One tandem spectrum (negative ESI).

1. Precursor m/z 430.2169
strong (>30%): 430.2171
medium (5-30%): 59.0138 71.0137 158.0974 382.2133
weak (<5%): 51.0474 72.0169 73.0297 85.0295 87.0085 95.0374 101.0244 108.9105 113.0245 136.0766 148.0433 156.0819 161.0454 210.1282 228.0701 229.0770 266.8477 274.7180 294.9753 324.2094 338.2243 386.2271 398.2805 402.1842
Mass differences fit CH4S to 382.2133. Candidate ion formulas, none certain: C23H32N3O3S- (85% of fragment height). Top candidate: [M-H]- of C23H33N3O3S. If C23H32N3O3S-: main product ions: 386.2271 C22H32N3OS-, 382.2133 C22H28N3O3-, 338.2243 C21H28N3O-, 324.2094 C20H26N3O-, 229.0770 C16H9N2-, 228.0701 C10H14NO3S-, 210.1282 C7H20N3O2S-, 158.0974 C11H12N-, 156.0819 C11H10N-, 148.0433 C5H10NO2S-, 136.0766 C8H10NO-, 113.0245 C5H5O3-, 101.0244 C4H5O3-, 87.0085 C3H3O3-, 85.0295 C4H5O2-, 73.0297 C3H5O2-, 71.0137 C3H3O2-, 59.0138 C2H3O2-. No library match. Collision energy 27.5.

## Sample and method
Source given for the study: Selaginella moellendorffii
Acquired on: Q Exactive
Data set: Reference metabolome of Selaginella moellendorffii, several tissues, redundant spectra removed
